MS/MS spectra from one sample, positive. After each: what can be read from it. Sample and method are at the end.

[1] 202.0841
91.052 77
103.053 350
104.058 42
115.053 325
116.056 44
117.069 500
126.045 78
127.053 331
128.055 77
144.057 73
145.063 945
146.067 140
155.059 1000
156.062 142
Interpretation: Ion formula C12H12NO2+; adduct and structure open. Likely class: Naphthalenes. Retention time: 3.2 min.
Annotated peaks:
103.053 = C8H7+ loss of C4H5NO2
115.053 = C9H7+ loss of C3H5NO2
117.069 = C9H9+ loss of C3H3NO2
127.053 = C10H7+ loss of C2H5NO2
145.063 = C10H9O+ loss of C2H3NO

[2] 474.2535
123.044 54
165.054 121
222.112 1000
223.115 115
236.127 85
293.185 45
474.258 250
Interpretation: [M+H]+ of C25H35N3O6, probably Di-dihydrocaffeoyl spermidine, O=C(CCc1ccc(O)c(O)c1)NCCCCNCCCNC(=O)CCc1ccc(O)c(O)c1. Likely class: Phenols. Retention time: 0.6 min.
Annotated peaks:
123.044 = C7H7O2+ from *Cc1ccc(O)c(O)c1
165.054 = C9H9O3+ from *C(=O)CCc1ccc(O)c(O)c1
222.112 = C12H16NO3+ from *CCCNC(=O)CCc1ccc(O)c(O)c1
236.127 = C13H18NO3+ from *CCCCNC(=O)CCc1ccc(O)c(O)c1
293.185 = C16H25N2O3+
474.258 = C25H36N3O6+ precursor
Possible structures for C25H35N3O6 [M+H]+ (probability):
Di-dihydrocaffeoyl spermidine, O=C(CCc1ccc(O)c(O)c1)NCCCCNCCCNC(=O)CCc1ccc(O)c(O)c1: 80%
NCCCCN(CCCNC(=O)CCc1ccc(O)c(O)c1)C(=O)CCc1ccc(O)c(O)c1: 6%
NCCCNCCCCN(C(=O)CCc1ccc(O)c(O)c1)C(=O)CCc1ccc(O)c(O)c1: 3%
NCCCN(CCCCNC(=O)CCc1ccc(O)c(O)c1)C(=O)CCc1ccc(O)c(O)c1: 3%
something else: 8%

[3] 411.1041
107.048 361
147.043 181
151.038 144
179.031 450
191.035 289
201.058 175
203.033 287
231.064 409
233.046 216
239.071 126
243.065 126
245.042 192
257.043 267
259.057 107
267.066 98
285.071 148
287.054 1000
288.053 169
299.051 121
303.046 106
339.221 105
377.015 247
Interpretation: Ion C22H19O8+, likely [M+H]+ of C22H18O8; structure open. Retention time: 0.8 min.
Annotated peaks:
107.048 = C7H7O+
147.043 = C9H7O2+
151.038 = C8H7O3+
191.035 = C10H7O4+
203.033 = C11H7O4+
231.064 = C13H11O4+
233.046 = C12H9O5+
239.071 = C15H11O3+
243.065 = C14H11O4+
245.042 = C13H9O5+
257.043 = C14H9O5+
259.057 = C14H11O5+
267.066 = C16H11O4+
287.054 = C15H11O6+

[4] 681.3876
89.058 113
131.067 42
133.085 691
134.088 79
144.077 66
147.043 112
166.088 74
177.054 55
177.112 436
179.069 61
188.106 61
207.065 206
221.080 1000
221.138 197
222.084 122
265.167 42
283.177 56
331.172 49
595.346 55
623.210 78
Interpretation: Ion formula probably C36H57O12+. This ion alone may not settle the call. Retention time: 2.5 min.
Annotated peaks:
89.058 = C4H9O2+
133.085 = C6H13O3+
147.043 = C9H7O2+
177.054 = C10H9O3+
177.112 = C8H17O4+
179.069 = C10H11O3+
207.065 = C11H11O4+
221.080 = C12H13O4+
221.138 = C10H21O5+
265.167 = C12H25O6+
283.177 = C12H27O7+
595.346 = C32H51O10+ loss of C4H6O2

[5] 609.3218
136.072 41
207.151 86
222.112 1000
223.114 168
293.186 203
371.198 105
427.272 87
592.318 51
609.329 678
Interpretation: Ion C33H45N4O7+, likely [M+H]+ of C33H44N4O7; structure open. Retention time: 1.8 min.
Annotated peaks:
136.072 = C3H10N3O3+
207.151 = C12H19N2O+
222.112 = C12H16NO3+
293.186 = C16H25N2O3+
609.329 = C33H45N4O7+ precursor

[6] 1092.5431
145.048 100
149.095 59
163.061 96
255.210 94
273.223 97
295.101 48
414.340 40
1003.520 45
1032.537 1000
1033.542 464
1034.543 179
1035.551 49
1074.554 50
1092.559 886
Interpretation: Ion formula probably C52H86NO23+. Retention time: 2.4 min.
Annotated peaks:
145.048 = C6H9O4+
149.095 = C10H13O+
163.061 = C6H11O5+
255.210 = C19H27+
273.223 = C19H29O+
295.101 = C11H19O9+
414.340 = C27H44NO2+
1032.537 = C50H82NO21+ loss of C2H4O2
1074.554 = C52H84NO22+ loss of H2O
1092.559 = C52H86NO23+ precursor
Possible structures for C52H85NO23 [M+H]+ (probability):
CC(=O)OC1CC(C)CNC12OC1CC3C4CCC5CC(OC6OC(CO)C(OC7OC(CO)C(O)C(OC8OCC(O)C(O)C8O)C7OC7OC(CO)C(O)C(O)C7O)C(O)C6O)CCC5(C)C4CCC3(C)C1C2C: 40%
something else: 60%

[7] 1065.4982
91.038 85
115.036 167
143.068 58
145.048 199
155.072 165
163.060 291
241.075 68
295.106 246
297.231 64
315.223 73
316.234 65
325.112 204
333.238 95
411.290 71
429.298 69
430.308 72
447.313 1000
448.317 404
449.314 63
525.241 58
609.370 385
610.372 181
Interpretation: Ion formula probably C50H81O24+. Retention time: 3.4 min.
Annotated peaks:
91.038 = C3H7O3+
143.068 = C7H11O3+
145.048 = C6H9O4+
155.072 = C8H11O3+
163.060 = C6H11O5+
325.112 = C12H21O10+
429.298 = C27H41O4+
447.313 = C27H43O5+
609.370 = C33H53O10+
Possible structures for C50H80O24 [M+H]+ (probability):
CC1CCC2(OC1)OC1CC3C4CC(O)C5CC(OC6OC(CO)C(OC7OC(CO)C(O)C(OC8OCC(O)C(O)C8O)C7OC7OC(CO)C(O)C(O)C7O)C(O)C6O)CCC5(C)C4CC(=O)C3(C)C1C2C: 23%
CC1CCC2(OC1)OC1CC3C4CC(O)C5CC(OC6OC(CO)C(OC7OC(CO)C(OC8OCC(O)C(O)C8O)C(O)C7OC7OC(CO)C(O)C(O)C7O)C(O)C6O)CCC5(C)C4CC(=O)C3(C)C1C2C: 7%
CC1CCC2(OC1)OC1CC3C4CCC5CC(OC6OC(CO)C(OC7OC(CO)C(O)C(OC8OCC(O)C(O)C8O)C7OC7OC(CO)C(O)C(O)C7O)C(O)C6O)C(O)CC5(C)C4CC(=O)C3(C)C1C2C: 4%
CC1CCC2(OC1)OC1CC3C4CC=C5CC(OC6OC(CO)C(OC7OC(CO)C(O)C(OC8OCC(O)C(O)C8O)C7OC7OC(CO)C(O)C(O)C7O)C(O)C6O)C(O)CC5(C)C4CCC3(C)C1(O)C2C: 4%
CC1COC2(OC3CC4C5CCC6CC(OC7OC(CO)C(OC8OC(CO)C(O)C(OC9OCC(O)C(O)C9O)C8OC8OC(CO)C(O)C(O)C8O)C(O)C7O)CCC6(C)C5CC(=O)C4(C)C3C2C)C(O)C1: 3%
something else: 59%

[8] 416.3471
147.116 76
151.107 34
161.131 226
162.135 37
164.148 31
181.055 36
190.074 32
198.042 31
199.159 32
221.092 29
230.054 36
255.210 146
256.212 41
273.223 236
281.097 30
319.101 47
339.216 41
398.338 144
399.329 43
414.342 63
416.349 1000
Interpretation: [M+H]+ of C27H45NO2; a weak lead is Tomatidine, CC1CCC2(NC1)OC1CC3C4CCC5CC(O)CCC5(C)C4CCC3(C)C1C2C or something close to it. Retention time: 2.0 min.
Annotated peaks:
147.116 = C11H15+
161.131 = C12H17+
255.210 = C19H27+
273.223 = C19H29O+
398.338 = C27H44NO+ loss of H2O
399.329 = C27H43O2+ loss of NH3
416.349 = C27H46NO2+ precursor
Possible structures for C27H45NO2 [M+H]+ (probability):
Tomatidine, CC1CCC2(NC1)OC1CC3C4CCC5CC(O)CCC5(C)C4CCC3(C)C1C2C: 34%
CC1=C(CCC(C)CN)OC2CC3C4CCC5CC(O)CCC5(C)C4CCC3(C)C12: 3%
something else: 63%

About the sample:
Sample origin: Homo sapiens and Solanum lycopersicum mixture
Mass spectrometer: maXis
Preparation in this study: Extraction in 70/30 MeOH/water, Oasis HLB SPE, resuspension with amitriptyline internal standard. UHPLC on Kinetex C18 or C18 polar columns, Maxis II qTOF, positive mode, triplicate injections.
Extract: 70/30 methanol/water, SPE Oasis HLB
Material: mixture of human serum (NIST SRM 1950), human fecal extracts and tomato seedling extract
Serum percent: 0
Data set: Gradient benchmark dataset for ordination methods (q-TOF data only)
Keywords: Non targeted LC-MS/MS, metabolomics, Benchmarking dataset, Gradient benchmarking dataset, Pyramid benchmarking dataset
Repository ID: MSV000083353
